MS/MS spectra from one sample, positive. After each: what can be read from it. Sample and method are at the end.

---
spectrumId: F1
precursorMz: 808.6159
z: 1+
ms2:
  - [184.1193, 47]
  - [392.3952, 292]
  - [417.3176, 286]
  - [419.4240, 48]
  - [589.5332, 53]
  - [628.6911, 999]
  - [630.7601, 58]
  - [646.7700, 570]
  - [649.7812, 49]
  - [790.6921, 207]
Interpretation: The ion is C47H87NO7P+. A better scan would help confirm this. tR 3700 s.

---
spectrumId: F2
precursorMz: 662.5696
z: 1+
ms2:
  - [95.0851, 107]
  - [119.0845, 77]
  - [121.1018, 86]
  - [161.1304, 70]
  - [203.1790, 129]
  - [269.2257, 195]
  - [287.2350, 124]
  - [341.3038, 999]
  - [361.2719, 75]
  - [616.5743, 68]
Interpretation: Best ion formula, uncertain: C41H76NO5+. tR 3708 s.

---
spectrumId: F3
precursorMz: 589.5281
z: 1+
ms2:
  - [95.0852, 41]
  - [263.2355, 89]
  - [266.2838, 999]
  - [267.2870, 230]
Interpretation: Best ion formula, uncertain: C37H69N2O3+. Another ion of the same compound would help confirm this. Confidence 0.73. tR 3721 s.

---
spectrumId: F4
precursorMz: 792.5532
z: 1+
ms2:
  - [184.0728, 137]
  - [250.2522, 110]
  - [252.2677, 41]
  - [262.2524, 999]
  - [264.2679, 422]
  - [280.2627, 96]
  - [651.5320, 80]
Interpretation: Best ion formula, uncertain: C45H79NO8P+. A better scan would help confirm this. Confidence 0.65. tR 3722 s.

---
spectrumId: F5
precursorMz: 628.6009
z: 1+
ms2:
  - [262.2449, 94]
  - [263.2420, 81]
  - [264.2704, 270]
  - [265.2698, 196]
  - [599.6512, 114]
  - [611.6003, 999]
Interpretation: Likely the lipid Cer 42:3;O2 (C42H79NO3, [M+H-H2O]+). Confidence 0.71. tR 3723 s.

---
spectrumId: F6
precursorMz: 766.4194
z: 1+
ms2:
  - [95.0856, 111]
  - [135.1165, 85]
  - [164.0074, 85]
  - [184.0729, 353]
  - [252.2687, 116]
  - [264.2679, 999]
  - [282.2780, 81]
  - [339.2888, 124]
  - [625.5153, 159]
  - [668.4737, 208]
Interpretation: Fragments with one fitting formula: 135.1165 C10H15+, 95.0856 C7H11+. No confident formula. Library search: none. tR 3725 s.

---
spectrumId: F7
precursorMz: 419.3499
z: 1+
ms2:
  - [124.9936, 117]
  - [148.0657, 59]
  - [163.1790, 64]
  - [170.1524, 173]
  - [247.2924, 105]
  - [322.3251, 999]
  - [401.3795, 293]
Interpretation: The ion is C27H47O3+. A better scan would help confirm this. tR 3728 s.

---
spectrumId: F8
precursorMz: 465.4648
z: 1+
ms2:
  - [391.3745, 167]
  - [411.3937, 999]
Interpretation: Best ion formula, uncertain: C31H61O2+. Another ion of the same compound would help confirm this. Some main peaks are unassigned, so the spectrum may be mixed. tR 3756 s.

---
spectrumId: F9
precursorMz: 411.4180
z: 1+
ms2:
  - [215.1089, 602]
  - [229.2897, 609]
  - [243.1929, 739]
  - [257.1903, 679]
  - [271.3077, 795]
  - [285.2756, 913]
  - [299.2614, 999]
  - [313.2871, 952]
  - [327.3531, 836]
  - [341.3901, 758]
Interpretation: Best ion formula, uncertain: C27H55O2+. A better scan would help confirm this. Some main peaks are unassigned, so the spectrum may be mixed. tR 3757 s.

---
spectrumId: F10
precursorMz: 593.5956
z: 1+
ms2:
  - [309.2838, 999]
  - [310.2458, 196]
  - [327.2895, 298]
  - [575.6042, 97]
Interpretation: The ion is C38H77N2O2+. A better scan would help confirm this. Some main peaks are unassigned, so the spectrum may be mixed. tR 3761 s.

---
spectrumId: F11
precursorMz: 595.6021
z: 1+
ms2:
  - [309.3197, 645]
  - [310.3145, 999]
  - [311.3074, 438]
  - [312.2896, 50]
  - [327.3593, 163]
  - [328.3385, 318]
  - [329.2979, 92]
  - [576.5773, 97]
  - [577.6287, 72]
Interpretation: Best ion formula, uncertain: C38H77N2O2+. The selected precursor is its M+2 isotope peak. tR 3767 s.

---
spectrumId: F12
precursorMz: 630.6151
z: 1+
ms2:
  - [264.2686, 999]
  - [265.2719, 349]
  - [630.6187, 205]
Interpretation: Likely formula C42H81NO3 ([M+H-H2O]+, ion C42H80NO2+). Likely class: Sphingolipids. Confidence 0.84. tR 3773 s.

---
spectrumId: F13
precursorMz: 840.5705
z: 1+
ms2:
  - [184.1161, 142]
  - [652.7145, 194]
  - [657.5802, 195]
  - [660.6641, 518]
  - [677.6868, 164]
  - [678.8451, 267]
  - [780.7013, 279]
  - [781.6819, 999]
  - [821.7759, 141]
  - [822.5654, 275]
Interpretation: Best ion formula, uncertain: C46H83NO10P+. tR 3787 s.

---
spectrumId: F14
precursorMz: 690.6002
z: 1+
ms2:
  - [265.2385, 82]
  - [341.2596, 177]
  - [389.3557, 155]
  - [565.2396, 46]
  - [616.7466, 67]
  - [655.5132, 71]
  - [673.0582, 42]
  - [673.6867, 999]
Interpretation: The ion is C43H80NO5+. A better scan would help confirm this. tR 3793 s.

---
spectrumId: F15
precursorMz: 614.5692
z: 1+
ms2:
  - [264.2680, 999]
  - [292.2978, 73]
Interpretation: Best ion formula, uncertain: C37H76NO5+. A better scan would help confirm this. Confidence 0.79. tR 3794 s.

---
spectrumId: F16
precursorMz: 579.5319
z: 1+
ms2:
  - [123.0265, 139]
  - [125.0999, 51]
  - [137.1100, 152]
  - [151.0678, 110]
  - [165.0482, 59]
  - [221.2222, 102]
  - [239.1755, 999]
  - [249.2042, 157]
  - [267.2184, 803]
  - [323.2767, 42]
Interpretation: The ion is C37H71O4+. A better scan would help confirm this. tR 3797 s.

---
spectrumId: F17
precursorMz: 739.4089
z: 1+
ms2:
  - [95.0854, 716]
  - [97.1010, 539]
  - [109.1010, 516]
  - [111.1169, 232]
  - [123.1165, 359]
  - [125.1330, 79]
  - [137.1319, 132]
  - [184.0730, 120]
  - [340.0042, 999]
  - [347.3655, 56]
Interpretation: Fragments with one fitting formula: 109.1010 C8H13+, 97.1010 C7H13+, 95.0854 C7H11+. No confident formula. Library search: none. tR 3797 s.

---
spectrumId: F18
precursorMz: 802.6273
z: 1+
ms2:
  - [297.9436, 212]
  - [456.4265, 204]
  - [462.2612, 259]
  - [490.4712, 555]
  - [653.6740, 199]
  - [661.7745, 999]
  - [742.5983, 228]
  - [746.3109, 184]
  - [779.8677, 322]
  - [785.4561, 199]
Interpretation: The ion is C45H89NO8P+. A better scan would help confirm this. tR 3799 s.

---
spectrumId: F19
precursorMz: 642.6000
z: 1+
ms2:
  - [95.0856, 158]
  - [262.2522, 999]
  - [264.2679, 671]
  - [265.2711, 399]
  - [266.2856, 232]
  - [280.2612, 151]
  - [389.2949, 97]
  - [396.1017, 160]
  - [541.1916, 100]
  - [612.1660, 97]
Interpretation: Best ion formula, uncertain: C39H80NO5+. A better scan would help confirm this. Confidence 0.83. tR 3802 s.

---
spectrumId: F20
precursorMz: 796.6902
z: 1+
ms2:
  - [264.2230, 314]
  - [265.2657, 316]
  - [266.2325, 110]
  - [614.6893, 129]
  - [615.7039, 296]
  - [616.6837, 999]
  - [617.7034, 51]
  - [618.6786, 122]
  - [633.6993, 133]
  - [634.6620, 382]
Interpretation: Best ion formula, uncertain: C48H92NO7+. The selected precursor is its M+2 isotope peak. tR 3804 s.

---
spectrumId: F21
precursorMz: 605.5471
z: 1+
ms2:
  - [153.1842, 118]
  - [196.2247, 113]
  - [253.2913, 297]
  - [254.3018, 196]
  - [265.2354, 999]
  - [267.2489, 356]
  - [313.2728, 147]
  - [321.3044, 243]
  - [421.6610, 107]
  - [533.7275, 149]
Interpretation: Best ion formula, uncertain: C39H73O4+. A better scan would help confirm this. tR 3809 s.

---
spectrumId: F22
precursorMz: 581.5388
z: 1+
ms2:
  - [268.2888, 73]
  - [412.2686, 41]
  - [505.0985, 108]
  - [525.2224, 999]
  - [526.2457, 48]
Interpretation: Best ion formula, uncertain: C37H71O4+. The selected precursor is its M+2 isotope peak. tR 3810 s.

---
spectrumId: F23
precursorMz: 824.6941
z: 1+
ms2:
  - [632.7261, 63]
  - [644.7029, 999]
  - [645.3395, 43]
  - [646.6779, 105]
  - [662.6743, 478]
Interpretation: Lipid HexCer 43:2;O2 (C49H93NO8, [M+H]+); chains and positions are not fixed. A better scan would help confirm this. Confidence 0.92. tR 3826 s.

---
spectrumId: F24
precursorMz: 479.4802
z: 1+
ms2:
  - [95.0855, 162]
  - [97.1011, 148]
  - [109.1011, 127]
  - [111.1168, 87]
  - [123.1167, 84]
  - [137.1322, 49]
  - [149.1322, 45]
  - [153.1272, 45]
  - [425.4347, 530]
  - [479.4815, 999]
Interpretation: Best ion formula, uncertain: C32H63O2+. Confidence 0.58. tR 3828 s.

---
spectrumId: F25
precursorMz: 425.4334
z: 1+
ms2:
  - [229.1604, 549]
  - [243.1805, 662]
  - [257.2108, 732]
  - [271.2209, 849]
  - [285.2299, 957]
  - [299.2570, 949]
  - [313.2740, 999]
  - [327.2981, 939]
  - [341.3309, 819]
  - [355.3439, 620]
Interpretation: Best ion formula, uncertain: C28H57O2+. Some main peaks are unassigned, so the spectrum may be mixed. tR 3829 s.

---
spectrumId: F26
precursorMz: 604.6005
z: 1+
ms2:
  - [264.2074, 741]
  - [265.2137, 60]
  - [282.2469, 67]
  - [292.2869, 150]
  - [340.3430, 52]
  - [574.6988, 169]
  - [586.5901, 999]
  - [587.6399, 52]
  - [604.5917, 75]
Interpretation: Losses from the precursor: H2O to 586.5901. Best ion formula, uncertain: C40H78NO2+. Confidence 0.73. tR 3830 s.

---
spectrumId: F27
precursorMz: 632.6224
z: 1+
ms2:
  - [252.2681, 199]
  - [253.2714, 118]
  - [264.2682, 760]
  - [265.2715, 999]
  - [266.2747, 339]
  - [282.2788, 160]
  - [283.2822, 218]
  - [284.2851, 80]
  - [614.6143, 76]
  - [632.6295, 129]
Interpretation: The ion is C42H80NO2+. The selected precursor is its M+2 isotope peak. tR 3834 s.

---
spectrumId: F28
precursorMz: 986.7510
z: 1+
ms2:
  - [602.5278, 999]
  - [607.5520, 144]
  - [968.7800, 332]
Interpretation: Best ion formula, uncertain: C59H105NO8P+. A better scan would help confirm this. Confidence 0.69. tR 3837 s.

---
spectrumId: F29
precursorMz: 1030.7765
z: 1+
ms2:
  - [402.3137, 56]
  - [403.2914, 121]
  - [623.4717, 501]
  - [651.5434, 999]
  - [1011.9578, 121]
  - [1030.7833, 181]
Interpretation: Best ion formula, uncertain: C61H109NO9P+. A better scan would help confirm this. Confidence 0.70. tR 3859 s.
Chance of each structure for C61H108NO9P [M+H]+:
- CCC=CCC=CCC=CCCCCCCCCCC(=O)OCC(COP(=O)(O)OCCNC(=O)CCCCCCCCCCCCCCC)OC(=O)CCCCCCCCCC=CCC=CCC=CCC 6%
- CCC=CCC=CCC=CCC=CCC=CCC=CCCCCCCCCCCCCCCCCC(=O)OCC(COP(=O)(O)OCCNC(=O)CCCCCCCCCCCCCCC)OC(=O)CCC 3%
- CCC=CCC=CCC=CCCCCCCCCCC(=O)OC(COC(=O)CCCCCCC=CCC=CCC=CCCCCC)COP(=O)(O)OCCNC(=O)CCCCCCCCCCCCCCC 3%
- other 88%

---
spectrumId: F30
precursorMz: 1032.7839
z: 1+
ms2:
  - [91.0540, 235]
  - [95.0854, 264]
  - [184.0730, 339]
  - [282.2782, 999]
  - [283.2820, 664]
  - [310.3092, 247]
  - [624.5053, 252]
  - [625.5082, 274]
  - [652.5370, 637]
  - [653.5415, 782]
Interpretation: Best ion formula, uncertain: C61H109NO9P+. The selected precursor is its M+2 isotope peak. Confidence 0.63. tR 3867 s.

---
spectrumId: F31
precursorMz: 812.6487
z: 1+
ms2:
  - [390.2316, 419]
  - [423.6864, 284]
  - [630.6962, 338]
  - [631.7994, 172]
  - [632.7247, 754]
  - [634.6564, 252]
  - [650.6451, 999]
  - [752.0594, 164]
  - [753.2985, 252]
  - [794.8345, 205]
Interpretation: The ion is C47H91NO7P+. A better scan would help confirm this. tR 3871 s.

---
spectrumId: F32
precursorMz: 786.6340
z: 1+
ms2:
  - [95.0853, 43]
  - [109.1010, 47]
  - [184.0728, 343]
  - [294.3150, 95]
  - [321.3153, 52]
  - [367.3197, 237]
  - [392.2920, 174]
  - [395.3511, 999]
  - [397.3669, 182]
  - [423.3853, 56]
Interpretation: Tentatively the lipid PE O-40:2 (C45H88NO7P, [M+H]+). Confidence 0.54. tR 3875 s.

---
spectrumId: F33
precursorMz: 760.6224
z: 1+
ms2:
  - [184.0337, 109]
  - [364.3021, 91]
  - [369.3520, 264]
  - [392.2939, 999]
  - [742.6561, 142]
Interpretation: Likely the lipid PE O-38:1 (C43H86NO7P, [M+H]+). Confidence 0.72. tR 3876 s.

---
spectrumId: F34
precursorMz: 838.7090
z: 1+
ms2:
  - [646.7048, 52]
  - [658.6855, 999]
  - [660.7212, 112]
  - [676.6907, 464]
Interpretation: Likely formula C50H95NO8 ([M+H]+, ion C50H96NO8+). Likely class: Sphingolipids. A better scan would help confirm this. Confidence 0.91. tR 3876 s.

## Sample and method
Source: Mus musculus
Mass spectrometer: LTQ Orbitrap Velos
Sample: treatment: wild-type West Nile virus; material: brain cortex; extract: MPLEx chloroform/methanol, lipid phase; strain: C57BL/6J; time: 2 days; method: LC-MS/MS lipidomics, positive mode, C18 150 mm
Dataset: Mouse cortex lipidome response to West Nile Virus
